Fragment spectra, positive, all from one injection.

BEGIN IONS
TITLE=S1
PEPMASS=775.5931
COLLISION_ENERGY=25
775.594 84 C42H84N2O8P+ precursor
390.275 23
386.276 73
385.273 65
187.080 32
186.077 244
185.076 347
184.073 999 C5H15NO4P+
125.000 23
86.097 48 C5H12N+
END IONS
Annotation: A weak lead: PC 34:2, C42H80NO8P, [M+NH4]+. Another ion of the same compound would help confirm this. It comes off at 9.5 min.

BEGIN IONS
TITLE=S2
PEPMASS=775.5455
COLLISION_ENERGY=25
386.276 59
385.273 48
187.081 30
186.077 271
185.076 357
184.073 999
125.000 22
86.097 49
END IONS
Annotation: Ion formula C45H77NO7P+; adduct and structure open. Likely class: Glycerophospholipids. The selected precursor is its M+1 isotope peak. The spectrum may be mixed. It comes off at 9.4 min.

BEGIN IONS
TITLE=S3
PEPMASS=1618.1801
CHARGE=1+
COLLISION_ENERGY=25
835.603 56
834.600 50
785.587 49
784.584 56
185.076 61
184.073 999
86.097 42 C5H12N+
END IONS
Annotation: Ion formula probably C90H168N2NaO16P2+. It comes off at 9.4 min.

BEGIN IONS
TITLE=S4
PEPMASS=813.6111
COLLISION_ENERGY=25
813.609 76 C45H86N2O8P+ precursor
628.537 521
627.534 44
342.308 170
341.304 192 C21H41O3+
186.077 224
185.076 323
184.073 999 C5H15NO4P+
95.086 45 C7H11+
86.097 49 C5H12N+
END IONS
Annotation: Ion formula probably C45H86N2O8P+. The spectrum may be mixed. It comes off at 9.6 min.

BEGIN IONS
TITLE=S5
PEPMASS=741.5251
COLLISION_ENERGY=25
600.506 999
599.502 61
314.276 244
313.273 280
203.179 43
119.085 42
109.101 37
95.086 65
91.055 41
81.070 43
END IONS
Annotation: Ion formula C41H75NO8P+; adduct and structure open. Likely class: Glycerophospholipids. The selected precursor is its M+1 isotope peak. It comes off at 9.4 min.

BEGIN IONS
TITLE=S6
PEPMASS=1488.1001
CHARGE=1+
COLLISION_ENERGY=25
735.572 125
734.568 129
185.076 63
184.073 999 C5H15NO4P+
86.097 28
END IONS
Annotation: [2M+H]+ of C41H78NO8P; a weak lead is CCCCCCC=CCCCCCCCC(=O)OCC(COP(=O)(O)OCCN(C)C)OC(=O)CCCCCCCCC=CCCCCCCC or something close to it. Likely class: Glycerophospholipids. Another ion of the same compound would help confirm this. It comes off at 9.6 min.

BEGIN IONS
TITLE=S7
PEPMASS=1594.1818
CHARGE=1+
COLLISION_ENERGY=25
835.603 65
834.599 59
761.587 54
760.584 63
185.076 61
184.073 999
86.097 41 C5H12N+
END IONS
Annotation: Ion formula probably C88H168N2NaO16P2+. Another ion of the same compound would help confirm this. It comes off at 9.6 min.

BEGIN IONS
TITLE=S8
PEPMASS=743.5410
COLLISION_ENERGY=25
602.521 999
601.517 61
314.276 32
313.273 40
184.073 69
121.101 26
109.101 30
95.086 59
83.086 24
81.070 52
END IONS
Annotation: Ion formula C41H77NO8P+; adduct and structure open. Likely class: Glycerophospholipids. The selected precursor is its M+1 isotope peak. It comes off at 9.6 min.

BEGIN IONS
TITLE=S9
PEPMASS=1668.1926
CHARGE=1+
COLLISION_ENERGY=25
835.603 124
834.600 118
185.076 56
184.073 999 C5H15NO4P+
125.000 21
86.097 44 C5H12N+
END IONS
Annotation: A weak lead: PC 40:6, C48H84NO8P, [2M+H]+. Another ion of the same compound would help confirm this. It comes off at 9.6 min.

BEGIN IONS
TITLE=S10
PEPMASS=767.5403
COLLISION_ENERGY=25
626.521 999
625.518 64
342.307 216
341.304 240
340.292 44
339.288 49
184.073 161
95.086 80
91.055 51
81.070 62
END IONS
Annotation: Ion formula C43H77NO8P+; adduct and structure open. Likely class: Glycerophospholipids. The selected precursor is its M+1 isotope peak. It comes off at 9.3 min.

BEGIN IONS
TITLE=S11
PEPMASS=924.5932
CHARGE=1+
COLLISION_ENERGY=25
651.533 999
341.305 34
220.036 98 C7H11NO5P+
176.091 37
158.081 54 C7H12NO3+
131.085 28
95.086 53 C7H11+
93.070 31
91.055 36
81.070 41 C6H9+
END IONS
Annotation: Ion formula probably C50H87NO12P+. It comes off at 9.6 min.

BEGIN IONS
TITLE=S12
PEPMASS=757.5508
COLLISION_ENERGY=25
757.553 721 C41H78N2O8P+ precursor
698.480 549
616.528 640
614.521 130
574.487 644
552.506 355
328.292 167
184.073 880 C5H15NO4P+
146.981 999
86.097 261 C5H12N+
END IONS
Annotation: Ion formula probably C41H78N2O8P+. Another ion of the same compound would help confirm this. It comes off at 9.6 min.

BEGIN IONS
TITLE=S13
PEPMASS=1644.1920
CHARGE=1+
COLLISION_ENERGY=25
1644.193 24 C94H169N2O16P2+ precursor
834.599 92
810.599 92
184.073 999 C5H15NO4P+
86.097 46 C5H12N+
END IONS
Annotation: Ion formula probably C94H169N2O16P2+. It comes off at 9.4 min.

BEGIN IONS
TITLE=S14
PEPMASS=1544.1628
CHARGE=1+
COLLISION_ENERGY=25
1544.161 47 C86H165N2O16P2+ precursor
772.583 214
184.073 999 C5H15NO4P+
86.097 39
END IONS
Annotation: Ion formula probably C86H165N2O16P2+. It comes off at 9.4 min.

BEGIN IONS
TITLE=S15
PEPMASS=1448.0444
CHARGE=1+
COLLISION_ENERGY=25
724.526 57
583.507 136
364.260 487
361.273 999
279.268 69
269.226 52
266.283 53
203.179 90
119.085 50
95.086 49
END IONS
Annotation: Ion formula C82H149N2O14P2+; adduct and structure open. Another ion of the same compound would help confirm this. It comes off at 9.5 min.

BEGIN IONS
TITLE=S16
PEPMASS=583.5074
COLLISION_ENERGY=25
279.267 999
135.116 251 C10H15+
121.101 343 C9H13+
109.101 245 C8H13+
97.065 305 C6H9O+
95.086 482 C7H11+
93.070 326 C7H9+
83.086 244 C6H11+
81.070 467 C6H9+
79.055 261 C6H7+
END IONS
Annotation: Ion formula probably C39H67O3+. Another ion of the same compound would help confirm this. It comes off at 9.5 min.

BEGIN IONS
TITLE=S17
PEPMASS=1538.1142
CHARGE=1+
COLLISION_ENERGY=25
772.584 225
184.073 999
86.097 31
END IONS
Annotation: [2M+Na]+ of PC 34:2, C42H80NO8P. Another ion of the same compound would help confirm this. It comes off at 9.4 min.

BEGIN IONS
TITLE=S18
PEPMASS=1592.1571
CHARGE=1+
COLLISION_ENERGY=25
1592.164 36 C90H165N2O16P2+ precursor
834.599 102
758.568 97
184.073 999 C5H15NO4P+
86.097 43 C5H12N+
END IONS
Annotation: Ion formula probably C90H165N2O16P2+. It comes off at 9.4 min.

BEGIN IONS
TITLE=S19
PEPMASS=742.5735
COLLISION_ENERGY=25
601.518 999 C39H69O4+
265.252 35
263.236 27
184.073 262 C5H15NO4P+
135.117 28
121.101 26
109.101 39
95.086 64 C7H11+
83.086 26
81.070 66 C6H9+
END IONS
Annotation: Likely formula C42H80NO7P ([M+H]+, ion C42H81NO7P+). Likely class: Glycerophospholipids. The spectrum may be mixed. It comes off at 9.4 min.

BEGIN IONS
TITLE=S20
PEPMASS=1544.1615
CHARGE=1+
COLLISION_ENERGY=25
811.602 66
810.600 57
735.572 58
734.568 64
185.076 62
184.073 999 C5H15NO4P+
86.097 38
END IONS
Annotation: Ion formula probably C86H165N2O16P2+. It comes off at 9.6 min.

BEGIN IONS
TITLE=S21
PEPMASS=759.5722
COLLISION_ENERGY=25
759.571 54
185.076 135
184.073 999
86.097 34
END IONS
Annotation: [M+H]+ of PC 34:2, C42H80NO8P. The selected precursor is its M+1 isotope peak. It comes off at 9.6 min.

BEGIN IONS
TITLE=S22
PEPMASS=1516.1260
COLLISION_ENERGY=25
782.566 186
761.587 58
756.550 139
734.568 58
723.492 57
599.500 65
185.076 59
184.073 999 C5H15NO4P+
146.981 90
86.097 68 C5H12N+
END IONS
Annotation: [2M+H]+ of PC 34:2, C42H80NO8P. Another ion of the same compound would help confirm this. It comes off at 9.7 min.

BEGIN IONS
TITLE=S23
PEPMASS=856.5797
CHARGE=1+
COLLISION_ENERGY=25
856.580 318 C48H84NNaO8P+ precursor
797.507 435 C45H75NaO8P+
673.515 999
651.533 108
513.236 31
146.981 278 C2H5NaO4P+
86.097 153 C5H12N+
END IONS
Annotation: A weak lead: PC 40:6, C48H84NO8P, [M+Na]+. It comes off at 9.5 min.

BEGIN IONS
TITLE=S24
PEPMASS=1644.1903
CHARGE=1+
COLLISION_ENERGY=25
835.603 69
834.600 64
811.602 62
810.600 63
185.076 57
184.073 999 C5H15NO4P+
125.000 20
86.097 45 C5H12N+
END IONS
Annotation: Ion formula probably C94H169N2O16P2+. It comes off at 9.6 min.

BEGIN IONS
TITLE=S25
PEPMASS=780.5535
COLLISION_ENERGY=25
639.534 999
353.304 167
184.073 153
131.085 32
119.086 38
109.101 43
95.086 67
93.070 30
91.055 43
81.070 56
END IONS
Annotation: Ion formula C44H79NO8P+; adduct and structure open. It comes off at 9.6 min.

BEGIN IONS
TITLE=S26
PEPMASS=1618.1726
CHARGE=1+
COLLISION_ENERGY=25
1618.175 32 C90H168N2NaO16P2+ precursor
834.599 87
784.582 83
185.076 33
184.073 999
86.097 44 C5H12N+
END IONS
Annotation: Ion formula probably C90H168N2NaO16P2+. It comes off at 9.5 min.

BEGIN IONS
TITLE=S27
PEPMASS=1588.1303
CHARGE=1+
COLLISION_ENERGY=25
835.602 135
834.599 119
185.076 58
184.073 999 C5H15NO4P+
86.097 33
END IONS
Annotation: Ion formula probably C90H161N2O16P2+. It comes off at 9.6 min.

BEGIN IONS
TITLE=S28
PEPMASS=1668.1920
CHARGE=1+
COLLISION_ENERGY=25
835.602 132
834.599 134
185.076 54
184.073 999 C5H15NO4P+
125.000 20
86.097 44 C5H12N+
END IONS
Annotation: [2M+H]+ of PC 40:6, C48H84NO8P. Another ion of the same compound would help confirm this. It comes off at 9.4 min.

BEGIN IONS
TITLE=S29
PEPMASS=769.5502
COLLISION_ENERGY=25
628.533 116 C40H70NO4+
185.076 134
184.073 999 C5H15NO4P+
86.097 37
END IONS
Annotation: Ion formula probably C42H78N2O8P+. Likely class: Glycerophospholipids. The spectrum may be mixed. It comes off at 9.4 min.

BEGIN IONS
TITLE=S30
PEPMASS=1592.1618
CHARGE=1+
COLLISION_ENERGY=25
1592.162 32 C90H165N2O16P2+ precursor
834.599 102
758.567 95
184.073 999 C5H15NO4P+
86.097 41 C5H12N+
END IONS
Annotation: Ion formula probably C90H165N2O16P2+. It comes off at 9.5 min.

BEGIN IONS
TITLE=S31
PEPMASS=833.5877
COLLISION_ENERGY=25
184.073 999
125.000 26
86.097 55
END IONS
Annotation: Likely the lipid PC 40:7 (C48H82NO8P, [M+H]+). The selected precursor is its M+1 isotope peak. It comes off at 9.4 min.

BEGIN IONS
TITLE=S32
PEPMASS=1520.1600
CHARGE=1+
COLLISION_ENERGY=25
1520.162 40 C84H165N2O16P2+ precursor
760.583 198
184.073 999 C5H15NO4P+
86.097 36
END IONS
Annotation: Likely the lipid PC 34:1 (C42H82NO8P, [2M+H]+). Another ion of the same compound would help confirm this. It comes off at 9.7 min.

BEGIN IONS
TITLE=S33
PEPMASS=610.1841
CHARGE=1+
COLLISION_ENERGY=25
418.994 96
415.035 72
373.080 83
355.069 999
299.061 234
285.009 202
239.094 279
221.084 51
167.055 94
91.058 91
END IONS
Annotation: Reads as siloxane background ion. It comes off at 9.7 min.

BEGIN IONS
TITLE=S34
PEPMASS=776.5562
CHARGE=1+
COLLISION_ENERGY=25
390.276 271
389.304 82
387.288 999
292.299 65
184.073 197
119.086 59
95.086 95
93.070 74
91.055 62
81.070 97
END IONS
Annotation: Ion formula C45H79NO7P+; adduct and structure open. It comes off at 9.6 min.

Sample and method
Organism: Mus musculus
Instrument: Thermo Q Exactive Plus Orbitrap
Treatment: 24 h fasting then N-acetylcysteine
Genotype: wild type
Time: 3 h NAC
Method: positive mode, reversed phase C18
Material: liver
Sample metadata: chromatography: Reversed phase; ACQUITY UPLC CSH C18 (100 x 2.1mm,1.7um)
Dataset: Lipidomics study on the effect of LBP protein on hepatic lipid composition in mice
